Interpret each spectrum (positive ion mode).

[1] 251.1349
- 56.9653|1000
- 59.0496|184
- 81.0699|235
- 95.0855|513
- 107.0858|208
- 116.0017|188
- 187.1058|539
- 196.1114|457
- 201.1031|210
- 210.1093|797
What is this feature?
Low-mass fragments fit 107.0858 C8H11+, 95.0855 C7H11+, 81.0699 C6H9+. tR 4.0 min.

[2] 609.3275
- 124.0756|109 = C7H10NO+
- 164.0705|28
- 180.1018|1000 = C10H14NO2+
- 181.1051|68
- 182.0809|24
- 287.1385|24
- 303.1695|372 = C17H23N2O3+
- 304.1729|44
- 317.1491|29
- 484.2429|42 = C26H34N3O6+ (loss of C7H11NO)
What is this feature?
C33H45N4O7+; most likely C33H44N4O7 as [M+H]+. No structure assigned. Class: Tetrapyrroles and derivatives. Confidence 0.87. tR 4.2 min.
Possible structures for C33H44N4O7 [M+H]+ (probability): CCC1=C(C)C(Cc2[nH]c(Cc3[nH]c(CC4NC(=O)C(C)=C4CCO)c(C)c3CCC(=O)O)c(CCC(=O)O)c2C)NC1=O: 0.30; CC=C1C(=O)NC(Cc2[nH]c(Cc3[nH]c(=CC4NC(=O)C(C)C4CC)c(=CO)c3CCC(=O)O)c(CCC(=O)O)c2C)C1C: 0.04; CCC1C(=O)NC(Cc2[nH]c(Cc3[nH]c(C=C4NC(=O)C(C)C4CC)c(C)c3CCC(=O)O)c(CCC(=O)O)c2C)C1=CO: 0.04; none of these: 0.62

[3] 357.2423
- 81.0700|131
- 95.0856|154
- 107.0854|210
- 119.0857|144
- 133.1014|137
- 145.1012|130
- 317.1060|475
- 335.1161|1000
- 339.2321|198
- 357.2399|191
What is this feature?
Tentative composition C23H33O3+. This ion alone may not settle the call. tR 4.3 min.

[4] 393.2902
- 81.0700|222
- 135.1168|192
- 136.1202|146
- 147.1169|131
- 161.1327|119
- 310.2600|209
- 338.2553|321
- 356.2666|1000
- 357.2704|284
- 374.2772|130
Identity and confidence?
Low-mass fragments fit 161.1327 C12H17+, 147.1169 C11H15+, 135.1168 C10H15+, 81.0700 C6H9+. tR 4.4 min.

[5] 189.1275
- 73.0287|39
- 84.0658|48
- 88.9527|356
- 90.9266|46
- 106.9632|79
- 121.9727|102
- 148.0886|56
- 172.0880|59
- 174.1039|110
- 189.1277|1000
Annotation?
Tentative composition C13H17O+. Possibly formed in the source. tR 6.2 min.

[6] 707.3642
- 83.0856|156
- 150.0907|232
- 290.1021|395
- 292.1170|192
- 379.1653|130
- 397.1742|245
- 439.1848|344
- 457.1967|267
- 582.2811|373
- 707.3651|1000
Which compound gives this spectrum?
Low-mass fragments fit 83.0856 C6H11+. tR 4.6 min.

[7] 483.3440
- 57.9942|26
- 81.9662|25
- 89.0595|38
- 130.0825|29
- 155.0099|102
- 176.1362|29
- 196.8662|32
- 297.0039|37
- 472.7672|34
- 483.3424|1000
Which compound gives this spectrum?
Composition C29H48NaO4+; not identified further. This ion alone may not settle the call. tR 7.0 min.

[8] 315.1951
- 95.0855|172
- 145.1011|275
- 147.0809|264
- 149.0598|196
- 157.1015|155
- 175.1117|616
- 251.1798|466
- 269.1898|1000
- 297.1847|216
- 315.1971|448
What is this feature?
Mass differences fit H2O to 297.1847, CH2O2 to 269.1898, CH2O2 + H2O to 251.1798. Low-mass fragments fit 157.1015 C12H13+, 145.1011 C11H13+, 95.0855 C7H11+. tR 4.0 min.

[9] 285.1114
- 131.0493|369 = C9H7O+ (loss of C8H10O3)
- 144.9007|38
- 181.0497|394 = C9H9O4+ (loss of C8H8)
- 208.2034|40
- 285.1117|1000 = C17H17O4+ precursor
Annotation?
C17H17O4+; most likely C17H16O4 as [M+H]+. No structure assigned. Confidence 0.89. tR 6.4 min.
Possible structures for C17H16O4 [M+H]+ (probability): Alpinetin Methyl Ether, COc1cc(OC)c2c(c1)OC(c1ccccc1)CC2=O: 0.30; Flavokawain b, COc1cc(O)c(C(=O)C=Cc2ccccc2)c(OC)c1: 0.11; 2',4'-dihydroxy-3'-methyl-6'-methoxychalcone, COc1cc(O)c(C)c(O)c1C(=O)C=Cc1ccccc1: 0.08; 6,7-dimethoxy-2-phenyl-2,3-dihydrochromen-4-one, COc1cc2c(cc1OC)C(=O)CC(c1ccccc1)O2: 0.04; COc1cc2c(c(O)c1C)C(=O)CC(c1ccccc1)O2: 0.04; none of these: 0.43

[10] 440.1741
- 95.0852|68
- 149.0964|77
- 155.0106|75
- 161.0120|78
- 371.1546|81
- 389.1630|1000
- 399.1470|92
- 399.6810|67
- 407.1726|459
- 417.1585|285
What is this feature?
Low-mass fragments fit 149.0964 C10H13O+, 95.0852 C7H11+. tR 6.0 min.

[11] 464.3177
- 75.0265|1000 = C3H7S+
- 81.0702|124 = C6H9+
- 92.0528|269 = C3H10NS+
- 95.0856|151 = C7H11+
- 149.0961|583 = C10H13O+
- 150.0994|64
- 189.1279|330 = C13H17O+
- 398.3056|68 = C26H40NO2+ (loss of CH6OS)
- 446.3096|200 = C27H44NO2S+ (loss of H2O)
- 464.3213|154 = C27H46NO3S+ precursor
Identity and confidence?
C27H46NO3S+; most likely C27H45NO3S as [M+H]+. No structure assigned. Confidence 0.78. tR 5.5 min.
Possible structures for C27H45NO3S [M+H]+ (probability): CSCCNC(=O)CCC(C)C1CCC2C3C(=O)CC4CC(O)CCC4(C)C3CCC12C (in silico): 0.11; CSCCNC(=O)CCC(C)C1CCC2C3CC(=O)C4CC(O)CCC4(C)C3CCC12C (in silico): 0.06; none of these: 0.83

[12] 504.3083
- 81.0698|15 = C6H9+
- 95.0855|43 = C7H11+
- 107.0854|21 = C8H11+
- 109.1006|26 = C8H13+
- 121.1010|16 = C9H13+
- 122.0576|21 = C5H9NNaO+
- 149.0952|14 = C10H13O+
- 341.2456|15 = C21H34NaO2+ (loss of C6H13NO2S)
- 440.3140|243 = C26H43NNaO3+ (loss of CH4OS)
- 504.3106|1000 = C27H47NNaO4S+ precursor
What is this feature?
Tentative composition C27H47NNaO4S+. This ion alone may not settle the call. Confidence 0.56. tR 5.0 min.

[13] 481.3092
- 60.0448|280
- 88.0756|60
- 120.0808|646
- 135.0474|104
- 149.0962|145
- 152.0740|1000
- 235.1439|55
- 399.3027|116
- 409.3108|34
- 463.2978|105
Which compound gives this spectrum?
Tentative formulas, best first: C26H45N2O4S+, score 0.65. The first would be C26H44N2O4S as [M+H]+. If C26H45N2O4S+: fragments: 463.2978 C26H43N2O3S+, 235.1439 C13H19N2O2+, 152.0740 C5H14NO2S+, 149.0962 C10H13O+, 135.0474 C5H11O2S+, 120.0808 C8H10N+, 88.0756 C4H10NO+, 60.0448 C2H6NO+. Mass differences fit H2O to 463.2978. tR 5.9 min.

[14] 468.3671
- 89.8701|56
- 95.0852|64 = C7H11+
- 121.0323|59
- 159.1167|55 = C12H15+
- 161.1319|64 = C12H17+
- 297.2416|117 = C18H33O3+ (loss of C9H17NO2)
- 397.3106|1000 = C27H41O2+ (loss of H9NO3)
- 398.3135|100
- 405.3050|58
- 415.3217|353 = C27H43O3+ (loss of 2 H2O + NH3)
What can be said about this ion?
Likely trihydroxycholestanoic acid, CC(CCCC(C)C1CCC2C3C(O)CC4CC(O)CCC4(C)C3CC(O)C12C)C(=O)O or a close isomer (C27H46O5, [M+NH4]+). Class: Steroids and steroid derivatives. Confidence 0.78. tR 5.8 min.
Possible structures for C27H46O5 [M+NH4]+ (probability): trihydroxycholestanoic acid, CC(CCCC(C)C1CCC2C3C(O)CC4CC(O)CCC4(C)C3CC(O)C12C)C(=O)O: 0.44; CCC1C(O)C2C(CC(O)C3(C)C(C(C)CC(C)C(=O)O)CCC23)C2(C)CCC(O)CC12: 0.09; 3alpha,7alpha,24-trihydroxy-5beta-cholestan-26-oic acid, CC(CCC(O)C(C)C(=O)O)C1CCC2C3C(O)CC4CC(O)CCC4(C)C3CCC12C: 0.06; 1beta,3alpha,7alpha-trihydroxy-5beta-cholestan-26-oic acid, CC(CCCC(C)C1CCC2C3C(O)CC4CC(O)CC(O)C4(C)C3CCC12C)C(=O)O: 0.05; CCCC1C(O)C2C(CC(O)C3(C)C(C(C)CCC(=O)O)CCC23)C2(C)CCC(O)CC12: 0.05; none of these: 0.31

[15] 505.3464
- 81.0699|579 = C6H9+
- 86.0964|698 = C5H12N+
- 95.0852|627 = C7H11+
- 107.0855|710 = C8H11+
- 109.1011|600 = C8H13+
- 128.1068|617 = C7H14NO+
- 180.1020|362 = C10H14NO2+
- 472.2450|639
- 473.2489|606
- 487.3029|1000
Which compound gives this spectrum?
Tentative composition C29H49N2O3S+. Confidence 0.56. tR 3.9 min.

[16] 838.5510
- 52.0785|55
- 57.0705|65 = C4H9+
- 73.0286|1000 = C3H5O2+
- 89.0592|108 = C4H9O2+
- 133.0863|105 = C6H13O3+
- 136.0515|74
- 247.2061|98 = C17H27O+
- 291.2312|109 = C19H31O2+
Which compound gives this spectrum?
Tentatively CCCCCCCCCc1ccc(OCCOCCOCCOCCOCCOCCOCCOCCOCCOCCOCCOCCOCC(=O)OC)cc1 or a related isomer (C42H76O15, [M+NH4]+). Confidence 0.51. tR 7.1 min.
Possible structures for C42H76O15 [M+NH4]+ (probability): CCCCCCCCCc1ccc(OCCOCCOCCOCCOCCOCCOCCOCCOCCOCCOCCOCCOCCC(=O)O)cc1: 0.20; CCCCCCCCCc1ccc(OCCOCCOCCOCCOCCOCCOCCOCCOCCOCCOCCOCCOCCOC=O)cc1 (in silico): 0.13; CCCCCCCCCc1ccc(OCCOCCOCCOCCOCCOCCOCCOCCOCCOCCOCCOCCOCC(=O)OC)cc1: 0.05; none of these: 0.62

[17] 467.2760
- 81.0697|12 = C6H9+
- 107.0857|16 = C8H11+
- 109.1014|15 = C8H13+
- 119.0853|13 = C9H11+
- 135.1169|13 = C10H15+
- 159.1163|14 = C12H15+
- 355.2627|54 = C24H35O2+ (loss of C3H5NaO3)
- 367.2965|16 = C24H40NaO+ (loss of C3O4)
- 413.3044|21
- 467.2764|1000 = C27H40NaO5+ precursor
Best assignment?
Tentative composition C27H40NaO5+. This ion alone may not settle the call. Confidence 0.89. tR 4.9 min.

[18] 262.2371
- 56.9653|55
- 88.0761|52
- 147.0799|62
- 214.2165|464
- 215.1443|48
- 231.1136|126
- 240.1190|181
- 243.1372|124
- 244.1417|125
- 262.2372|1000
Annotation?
Composition C14H32NO3+; not identified further. A better scan would help confirm this. tR 4.4 min.

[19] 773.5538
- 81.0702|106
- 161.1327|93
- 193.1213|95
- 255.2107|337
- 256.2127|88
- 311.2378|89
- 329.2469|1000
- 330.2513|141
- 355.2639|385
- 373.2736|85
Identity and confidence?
Low-mass fragments fit 161.1327 C12H17+, 81.0702 C6H9+. tR 4.6 min.

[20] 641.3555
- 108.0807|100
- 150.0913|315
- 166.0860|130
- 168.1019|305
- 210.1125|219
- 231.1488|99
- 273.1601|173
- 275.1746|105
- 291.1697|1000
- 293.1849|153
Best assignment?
Low-mass fragments fit 150.0913 C9H12NO+, 108.0807 C7H10N+. tR 4.4 min.

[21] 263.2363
- 67.0546|301 = C5H7+ (loss of C13H24O)
- 81.0700|647 = C6H9+ (loss of C12H22O)
- 95.0854|729 = C7H11+ (loss of C11H20O)
- 109.1012|487 = C8H13+ (loss of C10H18O)
- 121.1012|249 = C9H13+ (loss of C9H18O)
- 123.1168|238 = C9H15+ (loss of C9H16O)
- 147.1169|187 = C11H15+ (loss of C7H16O)
- 149.1326|182 = C11H17+ (loss of C7H14O)
- 245.2266|572 = C18H29+ (loss of H2O)
- 263.2365|1000 = C18H31O+ precursor
Identity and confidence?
Composition C18H31O+; not identified further. Class: Fatty Acyls. Confidence 1.00. tR 6.4 min.

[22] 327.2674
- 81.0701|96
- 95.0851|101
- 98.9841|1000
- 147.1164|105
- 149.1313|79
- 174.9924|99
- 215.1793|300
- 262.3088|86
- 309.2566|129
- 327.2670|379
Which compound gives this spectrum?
Composition C23H35O+; not identified further. A better scan would help confirm this. tR 5.2 min.

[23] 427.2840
- 81.0699|18 = C6H9+
- 95.0853|15 = C7H11+
- 107.0854|39 = C8H11+
- 109.1012|16 = C8H13+
- 141.0545|16 = C7H9O3+
- 147.1167|18 = C11H15+
- 149.0964|145 = C10H13O+
- 213.1631|15 = C16H21+
- 409.3098|46
- 427.2838|1000 = C25H40NaO4+ precursor
Annotation?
Tentative composition C25H40NaO4+. Confidence 0.72. tR 6.0 min.

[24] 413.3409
- 81.0702|46 = C6H9+
- 83.0858|55 = C6H11+
- 95.0853|58 = C7H11+
- 149.0962|131 = C10H13O+
- 150.0997|52
- 151.0754|1000 = C9H11O2+
- 177.0916|113 = C11H13O2+
- 191.1067|357 = C12H15O2+
- 205.1222|110 = C13H17O2+
- 413.3449|47 = C28H45O2+ precursor
Identity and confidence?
Tentatively CC(C)=CCCC(C)CCCC(C)=CCCC1(C)CCc2cc(O)c(C)c(C)c2O1 or a related isomer (C28H44O2, [M+H]+). Confidence 0.52. tR 6.7 min.
Possible structures for C28H44O2 [M+H]+ (probability): CC(C)=CCCC(C)CCCC(C)=CCCC1(C)CCc2cc(O)c(C)c(C)c2O1: 0.20; CC(=CCCC1(C)CCc2c(C)c(O)cc(C)c2O1)CCC=C(C)CCCC(C)C: 0.20; C=CC(C(C)CCC=C(C)CCCC(C)C)C1(C)CCc2c(C)c(O)cc(C)c2O1: 0.03; none of these: 0.57

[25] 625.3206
- 124.0756|669 = C7H10NO+
- 148.0754|441 = C9H10NO+
- 164.0706|867 = C9H10NO2+
- 166.0862|1000 = C9H12NO2+
- 182.0811|612 = C9H12NO3+
- 184.0971|419 = C9H14NO3+
- 301.1547|854 = C17H21N2O3+
- 307.1633|516
- 319.1649|495 = C17H23N2O4+
- 468.2496|426 = C26H34N3O5+ (loss of C7H11NO3)
Which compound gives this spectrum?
C33H45N4O8+; most likely C33H44N4O8 as [M+H]+. No structure assigned. Confidence 0.73. tR 4.0 min.

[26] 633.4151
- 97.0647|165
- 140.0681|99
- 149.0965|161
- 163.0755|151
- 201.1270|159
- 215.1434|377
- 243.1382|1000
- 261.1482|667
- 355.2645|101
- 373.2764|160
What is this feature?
Low-mass fragments fit 149.0965 C10H13O+, 97.0647 C6H9O+. tR 6.1 min.

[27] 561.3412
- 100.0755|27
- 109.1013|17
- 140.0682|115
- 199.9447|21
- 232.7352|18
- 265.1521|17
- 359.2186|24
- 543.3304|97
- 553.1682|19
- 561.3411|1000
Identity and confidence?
Mass differences fit H2O to 543.3304. Low-mass fragments fit 109.1013 C8H13+. tR 4.0 min.

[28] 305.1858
- 56.9654|51
- 95.0855|116 = C7H11+
- 124.0758|87 = C7H10NO+ (loss of C10H15NO2)
- 126.0914|103 = C7H12NO+ (loss of C10H13NO2)
- 180.1018|1000 = C10H14NO2+ (loss of C7H11NO)
- 181.1046|42
- 214.1116|101
- 223.1156|102
- 231.1140|47
- 232.1223|164
What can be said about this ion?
Tentative composition C17H25N2O3+. Possibly formed in the source. Confidence 0.89. tR 4.2 min.

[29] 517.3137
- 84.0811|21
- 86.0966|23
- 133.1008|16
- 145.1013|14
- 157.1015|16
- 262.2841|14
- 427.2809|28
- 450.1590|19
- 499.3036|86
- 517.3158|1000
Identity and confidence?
Tentative formulas, best first: C25H45N2O9+, score 0.12. Mass differences fit H2O to 499.3036. Low-mass fragments fit 157.1015 C12H13+, 145.1013 C11H13+, 133.1008 C10H13+, 86.0966 C5H12N+, 84.0811 C5H10N+. tR 3.9 min.

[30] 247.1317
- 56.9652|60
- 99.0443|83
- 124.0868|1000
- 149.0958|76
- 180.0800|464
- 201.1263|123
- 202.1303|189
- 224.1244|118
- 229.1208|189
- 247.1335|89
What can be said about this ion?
Composition C15H19O3+; not identified further. A better scan would help confirm this. tR 4.0 min.

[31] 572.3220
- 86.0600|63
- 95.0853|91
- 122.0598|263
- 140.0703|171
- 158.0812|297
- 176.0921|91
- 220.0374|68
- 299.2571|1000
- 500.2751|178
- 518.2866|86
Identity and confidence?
Tentative formulas, best first: C32H46NO8+, score 0.67. If C32H46NO8+: main product ions: 299.2571 C18H35O3+, 176.0921 C7H14NO4+, 158.0812 C7H12NO3+, 95.0853 C7H11+. tR 5.7 min.

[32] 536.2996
- 81.0699|90 = C6H9+
- 117.8700|55
- 119.0846|55 = C9H11+
- 165.9802|67 = C3H4NO5S+
- 180.1012|82 = C10H14NO2+
- 263.1736|67
- 369.6826|67
- 372.9453|64
- 466.2543|127
- 536.3025|1000 = C27H47NNaO6S+ precursor
Identity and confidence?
Composition C27H47NNaO6S+; not identified further. This ion alone may not settle the call. Confidence 0.95. tR 4.2 min.

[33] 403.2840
- 95.0854|350 = C7H11+
- 119.0854|300 = C9H11+
- 133.1012|288 = C10H13+
- 145.1013|297 = C11H13+
- 159.1167|334 = C12H15+
- 173.0964|380 = C12H13O+
- 173.1326|261 = C13H17+
- 367.2635|898 = C25H35O2+ (loss of 2 H2O)
- 385.2762|1000
- 403.2882|377 = C25H39O4+ precursor
Identity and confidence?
Composition C25H39O4+; not identified further. Confidence 1.00. tR 4.7 min.

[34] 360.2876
- 81.0700|1000 = C6H9+
- 93.0699|438 = C7H9+
- 95.0856|387 = C7H11+
- 107.0857|371 = C8H11+
- 109.1012|359 = C8H13+
- 135.1166|366 = C10H15+
- 136.1200|352
- 162.1366|616
- 216.1831|360
- 222.1575|327
What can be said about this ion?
Tentative composition C23H38NO2+. A better scan would help confirm this. Confidence 0.65. tR 5.2 min.

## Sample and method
Species: Rattus norvegicus
Acquired on: maXis
Preparation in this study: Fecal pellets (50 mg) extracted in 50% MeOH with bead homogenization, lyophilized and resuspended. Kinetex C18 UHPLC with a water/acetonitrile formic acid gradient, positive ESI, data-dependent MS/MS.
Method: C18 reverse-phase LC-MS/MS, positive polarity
Material: feces
Study: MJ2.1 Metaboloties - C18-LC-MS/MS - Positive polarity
Tags: MJ2.1 metabolites
